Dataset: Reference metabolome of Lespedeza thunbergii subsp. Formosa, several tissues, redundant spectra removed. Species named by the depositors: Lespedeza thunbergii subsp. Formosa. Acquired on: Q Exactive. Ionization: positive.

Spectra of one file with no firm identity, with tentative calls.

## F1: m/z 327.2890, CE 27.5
174.992:157
149.132:221 <C11H17+>
137.133:117 <C10H17+>
135.117:190 <C10H15+>
123.117:247 <C9H15+>
121.101:209 <C9H13+>
109.101:400 <C8H13+>
107.086:247 <C8H11+>
98.985:999
97.102:155 <C7H13+>
95.086:831 <C7H11+>
93.070:299 <C7H9+>
83.086:212 <C6H11+>
81.071:762 <C6H9+>
79.055:136 <C6H7+>
69.071:450 <C5H9+>
67.055:262 <C5H7+>
55.055:206 <C4H7+>
Call: Likely formula C20H38O3 ([M+H]+, ion C20H39O3+). (p = 0.87)

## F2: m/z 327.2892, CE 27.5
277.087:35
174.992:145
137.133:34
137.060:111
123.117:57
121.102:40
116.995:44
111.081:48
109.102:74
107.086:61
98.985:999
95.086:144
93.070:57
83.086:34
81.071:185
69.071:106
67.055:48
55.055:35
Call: Likely formula C20H38O3 ([M+H]+, ion C20H39O3+). Much of the strong signal is not assigned to this ion.

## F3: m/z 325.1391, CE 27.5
325.139:370 <C15H21N2O6+ (precursor)>
307.128:350 <C15H19N2O5+>
289.118:21
191.081:999 <C10H11N2O2+ (piece *n1c(=O)c(=O)[nH]c2cc(C)c(C)cc21)>
175.087:61 <C10H11N2O+>
173.071:107 <C10H9N2O+>
147.092:77 <C9H11N2+>
145.076:67 <C9H9N2+>
118.065:41 <C8H8N+>
99.044:56 <C5H7O2+>
85.029:22
81.034:160 <C5H5O+>
71.050:51 <C4H7O+>
69.034:150 <C4H5O+>
57.034:27
55.019:21
53.039:23
Call: Likely Quinoxalinedione + 2Methyl +, Cc1cc2[nH]c(=O)c(=O)n(CC(O)C(O)C(O)CO)c2cc1C (C15H20N2O6, [M+H]+). Class: Diazanaphthalenes. (p = 0.84).
Chance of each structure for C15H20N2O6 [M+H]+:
- Quinoxalinedione + 2Methyl +, Cc1cc2[nH]c(=O)c(=O)n(CC(O)C(O)C(O)CO)c2cc1C, p=0.84
- none of these, p=0.16

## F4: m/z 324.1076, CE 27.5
324.107:119 <C15H18NO7+ (precursor)>
163.087:28
163.059:23
162.112:32
162.055:999 <C9H8NO2+>
145.076:56
145.050:21
116.986:22
98.976:25
97.029:22
85.029:45 <C4H5O2+>
73.029:25
69.034:26
56.966:21
Call: Likely formula C15H17NO7 ([M+H]+, ion C15H18NO7+). (p = 0.87)

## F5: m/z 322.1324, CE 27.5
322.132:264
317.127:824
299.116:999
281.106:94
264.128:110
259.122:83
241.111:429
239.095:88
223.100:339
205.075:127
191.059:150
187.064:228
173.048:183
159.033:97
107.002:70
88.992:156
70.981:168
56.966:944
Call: Reads as calcium adduct ion (CaC15H24NO4+). (p = 0.81)

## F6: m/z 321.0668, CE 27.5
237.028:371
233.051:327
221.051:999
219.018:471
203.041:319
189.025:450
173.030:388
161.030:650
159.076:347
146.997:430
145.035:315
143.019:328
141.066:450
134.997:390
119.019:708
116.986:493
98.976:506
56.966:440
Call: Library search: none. No formula scored well. Precursor loses C5H8O4 to 189.025, C6H8O6 to 145.035. By mass alone: 141.066 C6H9N2O2+.

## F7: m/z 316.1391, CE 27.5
316.139:653 <C14H22NO7+ (precursor)>
237.028:50
235.064:40
178.049:94
169.097:98
154.086:482 <C8H12NO2+>
136.076:999 <C8H10NO+>
116.986:67
108.081:65 <C7H10N+>
101.060:51 <C5H9O2+>
98.976:71
97.029:82 <C5H5O2+>
85.029:137 <C4H5O2+>
73.029:85 <C3H5O2+>
69.034:74 <C4H5O+>
61.029:38
57.034:40 <C3H5O+>
56.966:73
Call: Likely formula C14H21NO7 ([M+H]+, ion C14H22NO7+). (p = 0.79)

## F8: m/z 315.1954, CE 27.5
315.195:189 <C20H27O3+ (precursor)>
283.096:252
209.117:387 <C12H17O3+>
177.091:999 <C11H13O2+>
159.081:299 <C11H11O+>
137.096:598 <C9H13O+>
135.080:389 <C9H11O+>
133.101:449 <C10H13+>
131.086:570 <C10H11+>
109.065:375 <C7H9O+>
107.086:627 <C8H11+>
105.070:810 <C8H9+>
95.086:251 <C7H11+>
93.070:371 <C7H9+>
91.055:438 <C7H7+>
81.071:214 <C6H9+>
79.055:258 <C6H7+>
69.034:225 <C4H5O+>
Call: Likely formula C20H26O3 ([M+H]+, ion C20H27O3+). (p = 0.70).
Chance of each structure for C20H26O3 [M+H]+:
- COC(=O)C=C(C)C=CC=C(C)C=CC1=C(C)C(=O)CCC1C, p=0.08
- 4-Oxoretinoic acid, CC(C=CC1=C(C)C(=O)CCC1(C)C)=CC=CC(C)=CC(=O)O, p=0.07
- C=CCC1=C(C)C(OC(=O)C2C(C=CC(C)=O)C2(C)C)CC1=C, p=0.06
- C=CC=CC1=C(C)C(OC(=O)C2C(C=C(C)C)C2(C)C)CC1=O, p=0.04
- none of these, p=0.75

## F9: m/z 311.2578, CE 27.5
311.258:999 <C19H35O3+ (precursor)>
135.117:37 <C10H15+>
121.101:54 <C9H13+>
111.117:81 <C8H15+>
107.086:32 <C8H11+>
97.102:262 <C7H13+>
97.065:39 <C6H9O+>
95.086:49 <C7H11+>
93.070:52 <C7H9+>
85.102:46 <C6H13+>
83.086:368 <C6H11+>
81.070:76 <C6H9+>
71.086:111 <C5H11+>
69.071:427 <C5H9+>
67.055:60 <C5H7+>
57.071:201 <C4H9+>
57.034:169 <C3H5O+>
55.055:391 <C4H7+>
Call: Tentatively the lipid MG 16:1 (C19H36O4, [M+H-H2O]+). (p = 0.52)

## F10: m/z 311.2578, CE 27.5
311.258:999 <C19H35O3+ (precursor)>
135.117:37 <C10H15+>
121.102:55 <C9H13+>
111.117:75 <C8H15+>
97.102:276 <C7H13+>
97.065:48 <C6H9O+>
95.086:64 <C7H11+>
93.070:51 <C7H9+>
85.102:55 <C6H13+>
83.086:394 <C6H11+>
81.071:96 <C6H9+>
79.055:42 <C6H7+>
71.086:129 <C5H11+>
69.071:469 <C5H9+>
67.055:66 <C5H7+>
57.071:219 <C4H9+>
57.034:174 <C3H5O+>
55.055:414 <C4H7+>
Call: Tentatively the lipid MG 16:1 (C19H36O4, [M+H-H2O]+). (p = 0.52)

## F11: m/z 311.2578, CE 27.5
311.258:999 <C19H35O3+ (precursor)>
135.117:39 <C10H15+>
121.101:58 <C9H13+>
111.117:89 <C8H15+>
97.102:281 <C7H13+>
97.065:42 <C6H9O+>
95.086:63 <C7H11+>
93.070:63 <C7H9+>
85.102:54 <C6H13+>
83.086:435 <C6H11+>
81.071:97 <C6H9+>
79.055:39 <C6H7+>
71.086:132 <C5H11+>
69.071:523 <C5H9+>
67.055:74 <C5H7+>
57.071:202 <C4H9+>
57.034:174 <C3H5O+>
55.055:431 <C4H7+>
Call: Tentatively the lipid MG 16:1 (C19H36O4, [M+H-H2O]+). (p = 0.52)

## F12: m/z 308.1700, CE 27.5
308.170:963 <C13H26NO7+ (precursor)>
177.007:438
176.052:233
146.118:999 <C7H16NO2+>
146.060:898 <C9H8NO+>
134.997:231
129.091:237 <C7H13O2+>
129.055:267 <C6H9O3+>
128.107:692 <C7H14NO+>
127.039:228 <C6H7O3+>
116.986:332
98.976:403
97.029:337 <C5H5O2+>
85.029:991 <C4H5O2+>
83.050:249 <C5H7O+>
73.029:322 <C3H5O2+>
69.034:382 <C4H5O+>
57.034:230 <C3H5O+>
Call: Best ion formula, uncertain: C13H26NO7+. (p = 0.64).
Chance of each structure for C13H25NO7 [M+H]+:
- CC(N)C(=O)CCCCOC1OC(CO)C(O)C(O)C1O, p=0.15
- none of these, p=0.85

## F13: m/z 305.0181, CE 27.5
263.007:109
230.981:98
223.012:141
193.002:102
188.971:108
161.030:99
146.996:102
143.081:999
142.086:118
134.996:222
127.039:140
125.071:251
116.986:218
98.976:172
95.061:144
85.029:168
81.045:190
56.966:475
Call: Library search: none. No formula scored well. Precursor loses C2H2O to 263.007. By mass alone: 127.039 C6H7O3+, 125.071 C6H9N2O+, 95.061 C5H7N2+, 85.029 C4H5O2+, 81.045 C4H5N2+.

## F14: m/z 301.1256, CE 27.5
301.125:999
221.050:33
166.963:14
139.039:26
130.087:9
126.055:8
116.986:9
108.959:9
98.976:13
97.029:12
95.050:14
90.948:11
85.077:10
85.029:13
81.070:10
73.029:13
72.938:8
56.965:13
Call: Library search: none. No formula scored well. By mass alone: 130.087 C6H12NO2+, 126.055 C6H8NO2+, 97.029 C5H5O2+, 95.050 C6H7O+, 85.077 C4H9N2+, 85.029 C4H5O2+, 81.070 C6H9+, 73.029 C3H5O2+.

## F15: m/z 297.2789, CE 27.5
241.143:289
187.112:187
159.117:202
149.133:186 <C11H17+>
135.117:248 <C10H15+>
109.102:350 <C8H13+>
107.086:205 <C8H11+>
107.050:255
95.086:738 <C7H11+>
93.070:409 <C7H9+>
91.055:203 <C7H7+>
83.086:188 <C6H11+>
81.071:999 <C6H9+>
81.034:372 <C5H5O+>
79.055:263 <C6H7+>
69.071:430 <C5H9+>
67.055:579 <C5H7+>
55.055:207 <C4H7+>
Call: Likely formula C19H36O2 ([M+H]+, ion C19H37O2+). (p = 0.82)

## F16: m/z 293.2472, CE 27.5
293.247:250 <C19H33O2+ (precursor)>
261.222:52 <C18H29O+>
243.211:48 <C18H27+>
173.132:46
137.133:84 <C10H17+>
135.117:45 <C10H15+>
123.117:233 <C9H15+>
121.102:69 <C9H13+>
109.102:333 <C8H13+>
107.086:71 <C8H11+>
95.086:716 <C7H11+>
93.070:102 <C7H9+>
83.086:46 <C6H11+>
81.071:999 <C6H9+>
79.055:124 <C6H7+>
69.071:92 <C5H9+>
67.055:824 <C5H7+>
55.055:84 <C4H7+>
Call: Tentatively the lipid FA 18:3 methyl ester (C19H32O2, [M+H]+). (p = 0.59)

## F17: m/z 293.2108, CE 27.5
293.212:373 <C18H29O3+ (precursor)>
284.128:362
275.201:861 <C18H27O2+>
271.121:445
133.101:351 <C10H13+>
119.086:377 <C9H11+>
109.065:405 <C7H9O+>
107.086:318 <C8H11+>
105.070:394 <C8H9+>
95.086:495 <C7H11+>
93.070:428 <C7H9+>
91.055:350 <C7H7+>
81.071:999 <C6H9+>
79.055:403 <C6H7+>
69.071:416 <C5H9+>
67.055:591 <C5H7+>
56.966:390
55.055:308 <C4H7+>
Call: Likely formula C18H28O3 ([M+H]+, ion C18H29O3+). Class: Fatty Acyls. (p = 0.78)

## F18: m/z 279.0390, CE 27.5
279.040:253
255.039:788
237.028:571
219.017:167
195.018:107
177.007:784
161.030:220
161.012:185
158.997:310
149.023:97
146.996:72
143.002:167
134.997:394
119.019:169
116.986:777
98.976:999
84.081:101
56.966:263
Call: Reads as calcium adduct ion (CaC8H15O8+). (p = 0.84)

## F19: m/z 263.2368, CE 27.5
263.237:907 <C18H31O+ (precursor)>
245.227:393 <C18H29+>
161.133:132 <C12H17+>
133.101:204 <C10H13+>
123.117:169 <C9H15+>
121.101:200 <C9H13+>
119.086:145 <C9H11+>
109.102:416 <C8H13+>
105.070:142 <C8H9+>
104.993:151
95.086:976 <C7H11+>
93.070:250 <C7H9+>
91.055:208 <C7H7+>
81.071:999 <C6H9+>
79.055:249 <C6H7+>
69.071:151 <C5H9+>
67.055:917 <C5H7+>
55.055:136 <C4H7+>
Call: Ion formula C18H31O+; adduct and structure open. Class: Fatty Acyls. (p = 1.00)

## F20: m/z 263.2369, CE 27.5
263.237:897 <C18H31O+ (precursor)>
245.227:414 <C18H29+>
133.101:166 <C10H13+>
123.117:227 <C9H15+>
121.101:204 <C9H13+>
119.086:127 <C9H11+>
109.102:462 <C8H13+>
107.086:144 <C8H11+>
95.086:942 <C7H11+>
93.070:256 <C7H9+>
91.055:211 <C7H7+>
83.086:163 <C6H11+>
81.071:999 <C6H9+>
79.055:241 <C6H7+>
69.071:179 <C5H9+>
67.055:949 <C5H7+>
57.071:121 <C4H9+>
55.055:153 <C4H7+>
Call: Ion formula C18H31O+; adduct and structure open. Class: Fatty Acyls. (p = 1.00)

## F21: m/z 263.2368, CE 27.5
263.237:834 <C18H31O+ (precursor)>
245.226:371 <C18H29+>
161.132:110 <C12H17+>
133.101:145 <C10H13+>
123.117:203 <C9H15+>
121.101:176 <C9H13+>
119.086:110 <C9H11+>
109.101:481 <C8H13+>
107.086:157 <C8H11+>
95.086:854 <C7H11+>
93.070:238 <C7H9+>
91.055:162 <C7H7+>
83.086:154 <C6H11+>
81.070:999 <C6H9+>
79.055:215 <C6H7+>
69.071:187 <C5H9+>
67.055:822 <C5H7+>
55.055:152 <C4H7+>
Call: Ion formula C18H31O+; adduct and structure open. Class: Fatty Acyls. (p = 1.00)

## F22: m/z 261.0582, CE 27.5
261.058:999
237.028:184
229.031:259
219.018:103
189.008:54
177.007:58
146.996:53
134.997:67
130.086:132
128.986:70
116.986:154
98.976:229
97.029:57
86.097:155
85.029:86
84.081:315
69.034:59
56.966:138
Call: Reads as calcium adduct ion (CaC8H17N2O3S+). (p = 0.57)

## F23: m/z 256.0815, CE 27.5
155.081:111
133.049:43 <C5H9O4+>
124.039:999 <C6H6NO2+>
115.039:27
114.055:39
97.029:27
85.029:56 <C4H5O2+>
73.029:60 <C3H5O2+>
69.034:36
61.029:22
57.034:59 <C3H5O+>
55.019:31
Call: [M+H]+ of C11H13NO6; best candidate, uncertain: ribosylnicotinic acid, O=C([O-])c1ccc[n+](C2OC(CO)C(O)C2O)c1. (p = 0.69).
Chance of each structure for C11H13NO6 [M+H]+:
- ribosylnicotinic acid, O=C([O-])c1ccc[n+](C2OC(CO)C(O)C2O)c1, p=0.69
- O=C([O-])c1ccc[n+](C2OCC(O)C(O)C2O)c1, p=0.06
- none of these, p=0.25

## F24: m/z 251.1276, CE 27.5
251.129:144 <C14H19O4+ (precursor)>
233.117:235 <C14H17O3+>
215.107:327 <C14H15O2+>
205.122:180 <C13H17O2+>
187.112:359 <C13H15O+>
173.096:150 <C12H13O+>
163.112:166 <C11H15O+>
159.117:189 <C12H15+>
145.101:352 <C11H13+>
131.086:138 <C10H11+>
121.065:167 <C8H9O+>
107.086:139 <C8H11+>
105.070:256 <C8H9+>
98.985:999
95.050:129 <C6H7O+>
93.070:241 <C7H9+>
81.071:221 <C6H9+>
67.055:373 <C5H7+>
Call: Ion formula C14H19O4+; adduct and structure open. (p = 1.00)

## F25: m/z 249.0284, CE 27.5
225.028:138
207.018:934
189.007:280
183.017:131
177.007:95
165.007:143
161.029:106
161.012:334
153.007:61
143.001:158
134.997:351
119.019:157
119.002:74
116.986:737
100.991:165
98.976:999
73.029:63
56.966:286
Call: Reads as calcium adduct ion (CaC7H13O7+). (p = 0.71)
